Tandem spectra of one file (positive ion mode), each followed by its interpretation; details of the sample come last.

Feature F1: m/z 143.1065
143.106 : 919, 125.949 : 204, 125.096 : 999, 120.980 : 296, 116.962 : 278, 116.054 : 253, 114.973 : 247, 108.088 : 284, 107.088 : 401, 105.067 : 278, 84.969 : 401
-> C8H15O2+; most likely C8H14O2 as [M+H]+. No structure assigned. Eluted at 88 s.

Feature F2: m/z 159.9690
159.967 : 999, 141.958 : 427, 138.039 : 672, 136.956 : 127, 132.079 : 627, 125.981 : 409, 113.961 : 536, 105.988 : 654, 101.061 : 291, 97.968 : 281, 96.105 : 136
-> Mass differences fit H2O to 141.958, H2S to 125.981. Eluted at 74 s.

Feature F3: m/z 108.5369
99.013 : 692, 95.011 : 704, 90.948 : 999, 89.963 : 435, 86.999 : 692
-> Likely inorganic or metal-containing ion. A better scan would help confirm this. Eluted at 79 s.

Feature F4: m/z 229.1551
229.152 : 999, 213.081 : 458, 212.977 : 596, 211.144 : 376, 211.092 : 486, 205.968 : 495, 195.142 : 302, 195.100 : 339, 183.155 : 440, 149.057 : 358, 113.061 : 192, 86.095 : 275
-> Ion formula probably C11H21N2O3+. The call may need more than this one scan. Much of the strong signal is not assigned to this ion. Eluted at 55 s.

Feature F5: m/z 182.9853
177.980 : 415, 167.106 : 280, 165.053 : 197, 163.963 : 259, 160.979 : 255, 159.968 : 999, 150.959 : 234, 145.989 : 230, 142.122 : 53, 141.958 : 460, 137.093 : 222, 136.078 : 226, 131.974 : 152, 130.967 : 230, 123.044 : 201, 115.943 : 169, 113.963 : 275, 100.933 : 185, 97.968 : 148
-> Likely inorganic or metal-containing ion. A better scan would help confirm this. Eluted at 53 s.

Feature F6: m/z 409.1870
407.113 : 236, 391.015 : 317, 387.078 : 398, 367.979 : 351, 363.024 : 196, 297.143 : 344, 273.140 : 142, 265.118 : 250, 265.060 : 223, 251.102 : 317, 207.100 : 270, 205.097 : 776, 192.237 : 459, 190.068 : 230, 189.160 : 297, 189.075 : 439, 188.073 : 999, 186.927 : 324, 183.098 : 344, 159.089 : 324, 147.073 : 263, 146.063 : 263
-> Ion formula probably C22H25N4O4+. Another ion of the same compound would help confirm this. Much of the strong signal is not assigned to this ion. Eluted at 85 s.

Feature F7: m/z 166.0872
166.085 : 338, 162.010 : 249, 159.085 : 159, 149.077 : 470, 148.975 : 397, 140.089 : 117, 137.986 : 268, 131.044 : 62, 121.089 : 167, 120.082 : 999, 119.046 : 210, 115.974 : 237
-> C9H12NO2+; most likely C9H11NO2 as [M+H]+. No structure assigned. Much of the strong signal is not assigned to this ion. Eluted at 58 s.

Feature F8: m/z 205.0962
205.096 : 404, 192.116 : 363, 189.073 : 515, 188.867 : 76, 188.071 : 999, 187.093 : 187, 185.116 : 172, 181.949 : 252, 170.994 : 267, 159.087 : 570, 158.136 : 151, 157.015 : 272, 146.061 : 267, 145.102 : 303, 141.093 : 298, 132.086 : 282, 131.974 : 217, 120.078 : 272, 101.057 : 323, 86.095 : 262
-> Ion formula probably C11H13N2O2+. Much of the strong signal is not assigned to this ion. Eluted at 59 s.

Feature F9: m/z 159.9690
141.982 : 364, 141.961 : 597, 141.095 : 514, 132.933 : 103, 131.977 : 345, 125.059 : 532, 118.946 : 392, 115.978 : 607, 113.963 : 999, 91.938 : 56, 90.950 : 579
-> Mass differences fit CO2 to 115.978, CH2O2 to 113.963. Eluted at 59 s.

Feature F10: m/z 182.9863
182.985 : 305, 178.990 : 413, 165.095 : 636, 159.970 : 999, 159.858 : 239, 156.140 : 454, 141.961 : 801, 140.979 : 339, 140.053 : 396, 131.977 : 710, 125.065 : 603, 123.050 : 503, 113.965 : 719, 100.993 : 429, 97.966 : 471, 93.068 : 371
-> Likely inorganic or metal-containing ion. A better scan would help confirm this. Eluted at 65 s.

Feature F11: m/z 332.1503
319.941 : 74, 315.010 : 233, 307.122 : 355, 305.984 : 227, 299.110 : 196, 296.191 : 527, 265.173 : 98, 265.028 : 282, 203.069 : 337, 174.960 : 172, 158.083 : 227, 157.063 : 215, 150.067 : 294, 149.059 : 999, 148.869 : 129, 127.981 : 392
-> Ion formula probably C18H22NO5+. A better scan would help confirm this. Much of the strong signal is not assigned to this ion. Eluted at 67 s.

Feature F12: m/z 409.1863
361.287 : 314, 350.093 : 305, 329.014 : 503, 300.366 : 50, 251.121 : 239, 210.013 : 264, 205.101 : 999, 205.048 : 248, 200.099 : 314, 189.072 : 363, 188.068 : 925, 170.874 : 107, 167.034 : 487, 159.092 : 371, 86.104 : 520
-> Ion formula probably C22H25N4O4+. A better scan would help confirm this. Eluted at 86 s.
Peak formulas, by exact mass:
- 205.101 = C16H13+
- 188.068 = C6H10N3O4+
- 159.092 = C10H11N2+

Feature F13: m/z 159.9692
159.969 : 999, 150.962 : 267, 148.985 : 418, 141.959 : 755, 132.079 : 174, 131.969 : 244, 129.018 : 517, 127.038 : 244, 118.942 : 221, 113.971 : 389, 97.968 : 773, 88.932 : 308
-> Ion formula probably C4H2NO4S+. A better scan would help confirm this. Much of the strong signal is not assigned to this ion. Eluted at 67 s.

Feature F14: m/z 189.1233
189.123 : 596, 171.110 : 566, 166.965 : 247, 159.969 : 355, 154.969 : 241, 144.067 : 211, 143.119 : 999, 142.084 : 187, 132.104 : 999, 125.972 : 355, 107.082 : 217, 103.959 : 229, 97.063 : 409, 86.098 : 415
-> C8H17N2O3+; most likely C8H16N2O3 as [M+H]+. No structure assigned. Much of the strong signal is not assigned to this ion. Eluted at 51 s.

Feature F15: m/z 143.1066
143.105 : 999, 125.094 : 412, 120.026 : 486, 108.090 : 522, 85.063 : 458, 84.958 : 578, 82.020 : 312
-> Ion formula probably C8H15O2+. Much of the strong signal is not assigned to this ion. Eluted at 78 s.

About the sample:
Sample origin: Homo sapiens
Acquired on: maXis
Clinical group: healthy
Treatment: personal products resumed
Time: week 9
Material: skin swab, Foot
Method: C18 positive ESI, maXis Q-TOF
Study: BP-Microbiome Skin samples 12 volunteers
